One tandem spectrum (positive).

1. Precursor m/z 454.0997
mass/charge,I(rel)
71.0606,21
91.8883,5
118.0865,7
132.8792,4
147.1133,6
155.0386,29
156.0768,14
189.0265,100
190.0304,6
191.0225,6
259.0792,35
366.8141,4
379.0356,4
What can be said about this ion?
Low-mass fragments fit 156.0768 C6H10N3O2+, 147.1133 C6H15N2O2+, 118.0865 C5H12NO2+, 71.0606 C3H7N2+. RT = 56 s

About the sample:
Organism: Homo sapiens
Instrument: Q Exactive
Sample metadata: material: stool; clinical group: schizophrenia; method: positive mode, Q Exactive
Project: Schizophrenia and aging study
Tags: Metabolomics, Stool, LC/MS
